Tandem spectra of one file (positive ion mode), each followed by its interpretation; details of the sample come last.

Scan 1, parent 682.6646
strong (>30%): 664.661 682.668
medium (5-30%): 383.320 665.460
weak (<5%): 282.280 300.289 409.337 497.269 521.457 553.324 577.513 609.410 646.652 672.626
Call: Tentatively the lipid Cer 43:0;O3 (C43H87NO4, [M+H]+). Estimated probability 0.52. RT 8.9 min.
Peaks:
- m/z 682.668 C43H88NO4+ precursor
- m/z 664.661 C43H86NO3+ (H2O lost)
- m/z 646.652 C43H84NO2+ (2 H2O lost)
- m/z 300.289 C18H38NO2+
- m/z 282.280 C18H36NO+

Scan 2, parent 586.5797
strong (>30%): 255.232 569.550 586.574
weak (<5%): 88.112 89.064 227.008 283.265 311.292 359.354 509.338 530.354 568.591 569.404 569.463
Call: Candidate ion formulas, none certain: C36H76NO4+ (63% of fragment height). The first would be C36H72O4 as [M+NH4]+. Under C36H76NO4+: main product ions: 569.550 C36H73O4+, 283.265 C18H35O2+, 255.232 C16H31O2+. RT 8.9 min.

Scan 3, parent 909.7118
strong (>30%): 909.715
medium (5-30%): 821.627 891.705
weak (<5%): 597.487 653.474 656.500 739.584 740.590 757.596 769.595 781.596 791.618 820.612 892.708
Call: Best ion formula, uncertain: C55H98NaO8+. RT 9.0 min.
Peaks:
- m/z 909.715 C55H98NaO8+ precursor
- m/z 891.705 C55H96NaO7+ (H2O lost)
- m/z 821.627 C50H86NaO7+ (C5H12O lost)
- m/z 791.618 C49H84NaO6+
- m/z 781.596 C47H82NaO7+
- m/z 653.474 C39H66NaO6+

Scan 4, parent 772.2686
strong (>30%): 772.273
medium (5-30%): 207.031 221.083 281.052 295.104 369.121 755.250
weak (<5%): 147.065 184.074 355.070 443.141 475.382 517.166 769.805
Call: Likely siloxane background ion. Estimated probability 0.95. RT 9.0 min.

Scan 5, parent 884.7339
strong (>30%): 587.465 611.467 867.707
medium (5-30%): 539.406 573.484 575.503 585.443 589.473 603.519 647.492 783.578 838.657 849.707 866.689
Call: Ion C55H98NO7+, likely [M+NH4]+ of C55H94O7; structure open. Estimated probability 0.92. RT 9.0 min.
Peaks:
- m/z 867.707 C55H95O7+ (NH3 lost)
- m/z 647.492 C39H67O7+
- m/z 611.467 C39H63O5+
- m/z 603.519 C35H71O7+
- m/z 587.465 C37H63O5+
- m/z 575.503 C37H67O4+
- m/z 573.484 C37H65O4+
- m/z 539.406 C35H55O4+

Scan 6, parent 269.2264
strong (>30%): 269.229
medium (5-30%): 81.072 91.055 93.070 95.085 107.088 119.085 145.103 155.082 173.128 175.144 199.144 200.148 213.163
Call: The ion is C20H29+. RT 9.1 min.

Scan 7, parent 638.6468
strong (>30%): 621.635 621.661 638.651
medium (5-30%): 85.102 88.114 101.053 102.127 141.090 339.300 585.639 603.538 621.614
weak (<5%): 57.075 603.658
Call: By mass alone: 102.127 C6H16N+, 85.102 C6H13+. RT 9.1 min.

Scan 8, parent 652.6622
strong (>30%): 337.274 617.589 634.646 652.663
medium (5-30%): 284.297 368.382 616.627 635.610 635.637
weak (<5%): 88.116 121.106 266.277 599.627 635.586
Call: Best ion formula, uncertain: C42H86NO3+. A better scan would help confirm this. RT 9.1 min.

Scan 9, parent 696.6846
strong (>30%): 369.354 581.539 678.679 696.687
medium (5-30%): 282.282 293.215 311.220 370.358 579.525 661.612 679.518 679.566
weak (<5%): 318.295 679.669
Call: Best ion formula, uncertain: C44H90NO4+. RT 9.1 min.

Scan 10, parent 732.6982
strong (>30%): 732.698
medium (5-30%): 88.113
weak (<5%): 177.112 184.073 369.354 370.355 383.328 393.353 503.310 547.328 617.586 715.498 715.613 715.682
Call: By mass alone: 88.113 C5H14N+. Candidate ion formulas, none certain: C46H90N3O3+ (65% of fragment height). RT 9.1 min.

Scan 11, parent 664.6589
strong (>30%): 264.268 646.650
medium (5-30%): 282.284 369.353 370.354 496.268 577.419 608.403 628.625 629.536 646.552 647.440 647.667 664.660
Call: Ion C43H86NO3+, likely [M+H]+ of C43H85NO3; structure open. Estimated probability 0.97. RT 9.1 min.
Peaks:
- m/z 664.660 C43H86NO3+ precursor
- m/z 646.650 C43H84NO2+ (H2O lost)
- m/z 264.268 C18H34N+

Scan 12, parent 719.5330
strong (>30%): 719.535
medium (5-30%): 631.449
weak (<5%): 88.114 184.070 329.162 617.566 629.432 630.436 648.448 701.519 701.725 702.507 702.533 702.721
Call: Best ion formula, uncertain: C45H76KO4+. Another ion of the same compound would help confirm this. Estimated probability 0.51. RT 9.2 min.
Peaks:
- m/z 719.535 C45H76KO4+ precursor
- m/z 631.449 C40H64KO3+ (C5H12O lost)
- m/z 617.566 C44H73O+

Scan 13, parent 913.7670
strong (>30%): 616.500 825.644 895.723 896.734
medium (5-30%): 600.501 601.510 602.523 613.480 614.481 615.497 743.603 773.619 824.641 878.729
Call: Best ion formula, uncertain: C57H102NO7+. The selected precursor is its M+1 isotope peak. RT 9.2 min.

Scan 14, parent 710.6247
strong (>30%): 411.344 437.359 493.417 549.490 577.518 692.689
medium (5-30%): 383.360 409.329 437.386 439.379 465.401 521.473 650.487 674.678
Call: The ion is C43H84NO6+. Estimated probability 0.97. RT 9.2 min.
Peaks:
- m/z 577.518 C37H69O4+
- m/z 549.490 C35H65O4+
- m/z 439.379 C27H51O4+
- m/z 411.344 C25H47O4+
- m/z 409.329 C25H45O4+

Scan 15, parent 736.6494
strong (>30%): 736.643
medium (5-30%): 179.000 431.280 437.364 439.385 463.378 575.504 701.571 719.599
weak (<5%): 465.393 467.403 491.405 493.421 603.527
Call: Best ion formula, uncertain: C45H86NO6+. RT 9.3 min.

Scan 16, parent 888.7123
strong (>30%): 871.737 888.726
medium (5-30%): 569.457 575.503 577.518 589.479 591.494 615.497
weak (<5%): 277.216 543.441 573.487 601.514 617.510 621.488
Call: Best ion formula, uncertain: C57H94NO6+. Likely class: Glycerolipids. A better scan would help confirm this. Estimated probability 0.87. RT 9.4 min.
Peaks:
- m/z 621.488 C41H65O4+
- m/z 617.510 C39H69O5+
- m/z 615.497 C39H67O5+
- m/z 591.494 C37H67O5+
- m/z 589.479 C37H65O5+
- m/z 577.518 C37H69O4+
- m/z 575.503 C37H67O4+
- m/z 573.487 C37H65O4+
- m/z 569.457 C37H61O4+
- m/z 543.441 C35H59O4+
- m/z 277.216 C18H29O2+

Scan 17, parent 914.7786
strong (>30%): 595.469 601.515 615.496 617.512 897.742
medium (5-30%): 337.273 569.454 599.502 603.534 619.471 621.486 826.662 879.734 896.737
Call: The ion is C57H104NO7+. RT 9.4 min.

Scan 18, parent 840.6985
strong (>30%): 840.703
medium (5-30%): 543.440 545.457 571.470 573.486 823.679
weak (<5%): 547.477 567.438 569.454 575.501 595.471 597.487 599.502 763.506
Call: Best ion formula, uncertain: C53H94NO6+. RT 9.5 min.
Peaks:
- m/z 840.703 C53H94NO6+ precursor
- m/z 823.679 C53H91O6+ (NH3 lost)
- m/z 599.502 C39H67O4+
- m/z 597.487 C39H65O4+
- m/z 595.471 C39H63O4+
- m/z 575.501 C37H67O4+
- m/z 573.486 C37H65O4+
- m/z 571.470 C37H63O4+
- m/z 569.454 C37H61O4+
- m/z 567.438 C37H59O4+
- m/z 545.457 C35H61O4+
- m/z 543.440 C35H59O4+

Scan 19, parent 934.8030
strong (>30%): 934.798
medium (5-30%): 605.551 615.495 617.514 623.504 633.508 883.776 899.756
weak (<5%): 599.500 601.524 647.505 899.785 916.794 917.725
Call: Precursor loses H2O to 916.794. RT 9.5 min.

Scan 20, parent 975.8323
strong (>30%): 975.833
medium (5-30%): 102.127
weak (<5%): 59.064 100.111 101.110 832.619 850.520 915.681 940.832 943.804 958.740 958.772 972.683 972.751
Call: Best ion formula, uncertain: C59H111N2O8+. Another ion of the same compound would help confirm this. RT 9.5 min.

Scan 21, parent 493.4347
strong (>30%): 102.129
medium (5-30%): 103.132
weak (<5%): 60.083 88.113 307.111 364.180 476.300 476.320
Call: By mass alone: 102.129 C6H16N+. Candidate ion formulas, none certain: C30H57N2O3+ (47% of fragment height). RT 9.6 min.

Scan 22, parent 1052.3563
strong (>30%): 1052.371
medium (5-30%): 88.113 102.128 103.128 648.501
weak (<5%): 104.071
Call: By mass alone: 104.071 C4H10NO2+, 102.128 C6H16N+, 88.113 C5H14N+. RT 9.7 min.

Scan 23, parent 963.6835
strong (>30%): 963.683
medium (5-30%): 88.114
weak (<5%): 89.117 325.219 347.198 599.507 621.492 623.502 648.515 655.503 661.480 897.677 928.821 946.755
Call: The ion is C61H96KO6+. Another ion of the same compound would help confirm this. RT 9.8 min.

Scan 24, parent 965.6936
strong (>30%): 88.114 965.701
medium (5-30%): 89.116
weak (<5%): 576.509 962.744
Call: Best ion formula, uncertain: C61H98KO6+. Another ion of the same compound would help confirm this. RT 10.0 min.

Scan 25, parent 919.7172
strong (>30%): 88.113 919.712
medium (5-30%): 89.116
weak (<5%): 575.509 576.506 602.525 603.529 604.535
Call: The ion is C57H100KO6+. Another ion of the same compound would help confirm this. RT 10.3 min.

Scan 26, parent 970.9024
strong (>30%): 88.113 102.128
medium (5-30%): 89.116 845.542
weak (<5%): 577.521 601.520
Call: By mass alone: 102.128 C6H16N+, 88.113 C5H14N+. RT 10.3 min.

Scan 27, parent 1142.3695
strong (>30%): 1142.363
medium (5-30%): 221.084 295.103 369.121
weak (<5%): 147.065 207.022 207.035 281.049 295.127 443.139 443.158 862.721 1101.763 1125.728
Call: Likely siloxane background ion. Estimated probability 0.95. RT 10.3 min.

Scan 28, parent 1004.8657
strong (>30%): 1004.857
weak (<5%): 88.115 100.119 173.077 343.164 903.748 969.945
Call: Best ion formula, uncertain: C63H115NNaO6+. Another ion of the same compound would help confirm this. RT 10.3 min.

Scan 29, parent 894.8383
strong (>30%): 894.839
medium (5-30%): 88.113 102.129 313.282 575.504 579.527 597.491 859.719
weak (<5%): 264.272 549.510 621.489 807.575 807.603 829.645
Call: Best ion formula, uncertain: C56H110NO6+. The selected precursor is its M+2 isotope peak. RT 10.4 min.

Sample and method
Organism or sample type: Mus musculus
Health: diabetic
Enos background: +/+
Material: plasma
Genotype: db/db
Title: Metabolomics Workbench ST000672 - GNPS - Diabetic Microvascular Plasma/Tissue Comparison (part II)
